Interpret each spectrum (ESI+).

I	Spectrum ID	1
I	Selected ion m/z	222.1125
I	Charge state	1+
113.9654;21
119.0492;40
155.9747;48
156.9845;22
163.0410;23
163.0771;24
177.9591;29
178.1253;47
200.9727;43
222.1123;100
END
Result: Ion formula probably C12H16NO3+. This scan alone may not settle the call. Some main peaks are unassigned, so the spectrum may be mixed. tR 2.2 min.

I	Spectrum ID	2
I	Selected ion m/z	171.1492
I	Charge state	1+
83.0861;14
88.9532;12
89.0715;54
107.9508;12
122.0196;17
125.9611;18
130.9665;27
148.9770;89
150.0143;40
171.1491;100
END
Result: Ion formula probably C9H19N2O+. This spectrum alone may not be enough to confirm it. Some main peaks are unassigned, so the spectrum may be mixed. tR 2.2 min.

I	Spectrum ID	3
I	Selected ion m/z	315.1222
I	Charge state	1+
105.0338;17 "C7H5O+"
149.0597;100 "C9H9O2+"
150.0651;11
END
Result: [M+H]+ of C18H18O5; best candidate, uncertain: Diethylene glycol dibenzoate, O=C(OCCOCCOC(=O)c1ccccc1)c1ccccc1. (p = 0.52). tR 2.2 min.
Chance of each structure for C18H18O5 [M+H]+: Diethylene glycol dibenzoate, O=C(OCCOCCOC(=O)c1ccccc1)c1ccccc1 52%; none of these 48%

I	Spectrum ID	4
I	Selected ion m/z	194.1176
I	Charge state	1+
89.0611;5
107.0506;4
109.9601;2
113.9639;3
131.9762;2
133.0872;2
135.0441;47 "C8H7O2+"
136.0474;4
170.9752;3
194.1175;100 "C11H16NO2+ precursor"
END
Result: Ion formula C11H16NO2+; adduct and structure open. This scan alone may not settle the call. (p = 0.97). tR 2.2 min.

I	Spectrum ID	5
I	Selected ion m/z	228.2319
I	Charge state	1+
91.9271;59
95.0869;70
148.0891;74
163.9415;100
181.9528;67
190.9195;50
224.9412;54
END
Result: Likely inorganic or metal-containing ion. This scan alone may not settle the call. (p = 0.78). tR 2.2 min.

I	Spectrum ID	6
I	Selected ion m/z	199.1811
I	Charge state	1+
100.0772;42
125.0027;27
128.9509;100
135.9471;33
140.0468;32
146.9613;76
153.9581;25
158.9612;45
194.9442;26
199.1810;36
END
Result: Ion formula probably C11H23N2O+. This spectrum alone may not be enough to confirm it. Some main peaks are unassigned, so the spectrum may be mixed. tR 2.2 min.

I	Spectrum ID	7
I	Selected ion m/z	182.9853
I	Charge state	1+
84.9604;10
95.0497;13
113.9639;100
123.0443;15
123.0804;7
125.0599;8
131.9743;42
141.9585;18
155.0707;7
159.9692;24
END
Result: Likely inorganic or metal-containing ion. (p = 0.80). tR 2.3 min.

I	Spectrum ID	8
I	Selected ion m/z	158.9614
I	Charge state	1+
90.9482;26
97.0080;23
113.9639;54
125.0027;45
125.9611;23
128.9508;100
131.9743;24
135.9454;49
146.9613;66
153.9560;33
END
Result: Likely inorganic or metal-containing ion. (p = 0.80). tR 2.3 min.

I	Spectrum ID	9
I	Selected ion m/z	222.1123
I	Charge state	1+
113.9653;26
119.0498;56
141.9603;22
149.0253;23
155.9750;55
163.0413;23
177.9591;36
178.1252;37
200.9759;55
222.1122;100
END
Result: Ion formula C12H16NO3+; adduct and structure open. This scan alone may not settle the call. Some main peaks are unassigned, so the spectrum may be mixed. tR 2.3 min.

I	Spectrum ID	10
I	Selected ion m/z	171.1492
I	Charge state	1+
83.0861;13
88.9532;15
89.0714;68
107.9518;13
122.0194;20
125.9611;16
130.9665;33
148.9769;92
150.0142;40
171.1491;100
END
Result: Ion formula probably C9H19N2O+. This spectrum alone may not be enough to confirm it. Some main peaks are unassigned, so the spectrum may be mixed. tR 2.3 min.

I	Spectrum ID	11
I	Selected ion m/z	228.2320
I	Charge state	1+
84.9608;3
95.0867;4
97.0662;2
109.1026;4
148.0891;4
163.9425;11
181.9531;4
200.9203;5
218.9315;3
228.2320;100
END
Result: Likely inorganic or metal-containing ion. This scan alone may not settle the call. (p = 0.78). tR 2.3 min.

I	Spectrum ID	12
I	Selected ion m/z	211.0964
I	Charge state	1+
83.0228;9
95.0505;12 "C6H7O+"
99.0454;14
99.9884;13
105.0350;61
117.9989;8
149.0596;100 "C9H9O2+"
150.0650;13
153.0926;5 "C9H13O2+"
200.9212;5
END
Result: [M+H]+ of C11H14O4; a weak lead is 2-(2-Hydroxyethoxy)ethyl benzoate, O=C(OCCOCCO)c1ccccc1 or something close to it. Class: Benzene and substituted derivatives. (p = 0.52). tR 2.3 min.
Chance of each structure for C11H14O4 [M+H]+: 2-(2-Hydroxyethoxy)ethyl benzoate, O=C(OCCOCCO)c1ccccc1 42%; none of these 58%

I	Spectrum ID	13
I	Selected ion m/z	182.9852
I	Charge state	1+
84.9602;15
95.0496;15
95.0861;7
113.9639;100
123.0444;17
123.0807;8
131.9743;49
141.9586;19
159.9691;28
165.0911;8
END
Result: Likely iron adduct ion: FeC5H7N2O2+. This scan alone may not settle the call. (p = 0.92). tR 2.3 min.

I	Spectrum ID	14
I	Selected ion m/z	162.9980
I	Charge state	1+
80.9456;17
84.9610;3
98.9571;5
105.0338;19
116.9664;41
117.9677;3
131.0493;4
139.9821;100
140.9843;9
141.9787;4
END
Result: Likely inorganic or metal-containing ion. (p = 0.80). tR 2.3 min.

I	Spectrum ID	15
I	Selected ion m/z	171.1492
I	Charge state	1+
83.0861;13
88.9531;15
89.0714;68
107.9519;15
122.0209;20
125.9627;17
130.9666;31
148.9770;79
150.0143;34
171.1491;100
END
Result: Ion formula probably C9H19N2O+. This spectrum alone may not be enough to confirm it. Some main peaks are unassigned, so the spectrum may be mixed. tR 2.4 min.

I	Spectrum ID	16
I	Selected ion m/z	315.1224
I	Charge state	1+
105.0337;17 "C7H5O+"
149.0596;100 "C9H9O2+"
150.0651;11
232.9316;4
END
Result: [M+H]+ of C18H18O5; best candidate, uncertain: Diethylene glycol dibenzoate, O=C(OCCOCCOC(=O)c1ccccc1)c1ccccc1. (p = 0.52). tR 2.4 min.
Chance of each structure for C18H18O5 [M+H]+: Diethylene glycol dibenzoate, O=C(OCCOCCOC(=O)c1ccccc1)c1ccccc1 52%; none of these 48%

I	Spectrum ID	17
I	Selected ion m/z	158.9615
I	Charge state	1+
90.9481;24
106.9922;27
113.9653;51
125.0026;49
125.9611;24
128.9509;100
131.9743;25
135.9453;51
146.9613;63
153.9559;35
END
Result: Likely inorganic or metal-containing ion. (p = 0.80). tR 2.4 min.

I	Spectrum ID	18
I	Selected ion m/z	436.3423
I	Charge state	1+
113.1338;4 "C8H17+"
149.0234;100 "C8H5O3+"
150.0287;13
163.1348;4
167.0346;27 "C8H7O4+"
END
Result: Likely formula C26H42O4 ([M+NH4]+, ion C26H46NO4+). Class: Benzene and substituted derivatives. (p = 0.84). tR 2.4 min.
Chance of each structure for C26H42O4 [M+NH4]+: Dinonyl phthalate, CCCCCCCCCOC(=O)c1ccccc1C(=O)OCCCCCCCCC 10%; dinonan-2-yl benzene-1,3-dicarboxylate, CCCCCCCC(C)OC(=O)c1cccc(C(=O)OC(C)CCCCCCC)c1 3%; Di(2,6-dimethyl-4-heptyl) phthalate, CC(C)CC(CC(C)C)OC(=O)c1ccccc1C(=O)OC(CC(C)C)CC(C)C 3%; none of these 84%

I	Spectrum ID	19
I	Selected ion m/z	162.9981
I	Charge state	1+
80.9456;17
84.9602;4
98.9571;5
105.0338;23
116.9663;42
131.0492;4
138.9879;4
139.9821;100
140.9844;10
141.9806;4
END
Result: Likely inorganic or metal-containing ion. (p = 0.80). tR 2.4 min.

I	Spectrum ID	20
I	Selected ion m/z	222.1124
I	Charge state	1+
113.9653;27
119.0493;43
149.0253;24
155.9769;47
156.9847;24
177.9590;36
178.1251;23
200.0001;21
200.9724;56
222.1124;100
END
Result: Ion formula probably C12H16NO3+. This scan alone may not settle the call. Some main peaks are unassigned, so the spectrum may be mixed. tR 2.5 min.

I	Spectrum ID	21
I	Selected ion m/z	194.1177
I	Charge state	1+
89.0611;5
107.0508;4
109.9602;2
113.9653;3
131.9760;2
135.0441;47 "C8H7O2+"
136.0491;4
138.0681;2
170.9756;2
194.1176;100 "C11H16NO2+ precursor"
END
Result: Ion formula C11H16NO2+; adduct and structure open. This scan alone may not settle the call. (p = 0.97). tR 2.5 min.

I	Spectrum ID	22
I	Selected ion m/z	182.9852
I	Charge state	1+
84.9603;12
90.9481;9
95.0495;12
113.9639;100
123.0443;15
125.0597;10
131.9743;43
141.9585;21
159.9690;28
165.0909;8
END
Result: Likely iron adduct ion: FeC5H7N2O2+. This scan alone may not settle the call. (p = 0.92). tR 2.5 min.

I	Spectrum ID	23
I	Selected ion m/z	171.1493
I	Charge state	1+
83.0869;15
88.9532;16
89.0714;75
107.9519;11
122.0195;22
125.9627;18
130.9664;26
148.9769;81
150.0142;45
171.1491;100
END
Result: Ion formula probably C9H19N2O+. This spectrum alone may not be enough to confirm it. Some main peaks are unassigned, so the spectrum may be mixed. tR 2.5 min.

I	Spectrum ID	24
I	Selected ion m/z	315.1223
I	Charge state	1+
105.0338;21 "C7H5O+"
149.0597;100 "C9H9O2+"
150.0630;10
END
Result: [M+H]+ of C18H18O5; best candidate, uncertain: Diethylene glycol dibenzoate, O=C(OCCOCCOC(=O)c1ccccc1)c1ccccc1. (p = 0.52). tR 2.5 min.
Chance of each structure for C18H18O5 [M+H]+: Diethylene glycol dibenzoate, O=C(OCCOCCOC(=O)c1ccccc1)c1ccccc1 52%; none of these 48%

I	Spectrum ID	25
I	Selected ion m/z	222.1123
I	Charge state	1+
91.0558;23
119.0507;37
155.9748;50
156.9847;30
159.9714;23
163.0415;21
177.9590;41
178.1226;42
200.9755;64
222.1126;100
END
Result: Ion formula C12H16NO3+; adduct and structure open. This scan alone may not settle the call. Some main peaks are unassigned, so the spectrum may be mixed. tR 2.6 min.

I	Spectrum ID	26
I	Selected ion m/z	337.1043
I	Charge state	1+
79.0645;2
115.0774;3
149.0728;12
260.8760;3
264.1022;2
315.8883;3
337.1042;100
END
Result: Ion formula C18H18NaO5+; adduct and structure open. This ion alone may not settle the call. tR 2.6 min.

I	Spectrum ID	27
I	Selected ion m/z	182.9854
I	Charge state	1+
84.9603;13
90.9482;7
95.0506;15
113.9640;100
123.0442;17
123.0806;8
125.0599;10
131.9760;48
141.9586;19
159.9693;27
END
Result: Likely iron adduct ion: FeC5H7N2O2+. This scan alone may not settle the call. (p = 0.92). tR 2.6 min.

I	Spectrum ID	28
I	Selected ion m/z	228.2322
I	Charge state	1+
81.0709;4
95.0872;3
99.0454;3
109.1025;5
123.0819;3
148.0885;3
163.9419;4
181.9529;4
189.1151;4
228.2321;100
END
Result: Ion formula probably C14H30NO+. This scan alone may not settle the call. tR 2.6 min.

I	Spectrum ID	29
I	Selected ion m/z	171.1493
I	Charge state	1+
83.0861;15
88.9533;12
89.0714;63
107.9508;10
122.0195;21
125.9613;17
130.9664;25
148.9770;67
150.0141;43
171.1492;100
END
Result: Ion formula C9H19N2O+; adduct and structure open. This scan alone may not settle the call. Some main peaks are unassigned, so the spectrum may be mixed. tR 2.6 min.

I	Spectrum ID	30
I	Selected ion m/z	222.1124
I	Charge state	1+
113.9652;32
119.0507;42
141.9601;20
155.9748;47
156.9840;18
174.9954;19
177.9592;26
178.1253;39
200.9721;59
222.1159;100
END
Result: No annotation. tR 2.6 min.

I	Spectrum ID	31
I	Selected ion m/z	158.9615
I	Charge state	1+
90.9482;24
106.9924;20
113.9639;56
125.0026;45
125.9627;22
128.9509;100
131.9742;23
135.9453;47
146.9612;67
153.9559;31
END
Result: Likely inorganic or metal-containing ion. (p = 0.80). tR 2.7 min.

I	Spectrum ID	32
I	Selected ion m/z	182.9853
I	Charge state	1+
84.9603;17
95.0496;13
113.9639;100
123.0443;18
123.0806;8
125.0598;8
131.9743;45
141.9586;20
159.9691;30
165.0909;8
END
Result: Likely inorganic or metal-containing ion. (p = 0.80). tR 2.7 min.

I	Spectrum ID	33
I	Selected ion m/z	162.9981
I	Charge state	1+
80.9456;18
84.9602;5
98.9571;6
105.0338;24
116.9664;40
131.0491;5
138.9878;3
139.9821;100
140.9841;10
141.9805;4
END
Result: Likely inorganic or metal-containing ion. (p = 0.80). tR 2.7 min.

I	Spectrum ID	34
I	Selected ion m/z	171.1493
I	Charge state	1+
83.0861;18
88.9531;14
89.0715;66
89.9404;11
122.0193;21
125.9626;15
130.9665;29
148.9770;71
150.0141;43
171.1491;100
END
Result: Ion formula C9H19N2O+; adduct and structure open. This scan alone may not settle the call. Some main peaks are unassigned, so the spectrum may be mixed. tR 2.7 min.

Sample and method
Acquired on: Q Exactive
Run type: blank
Project: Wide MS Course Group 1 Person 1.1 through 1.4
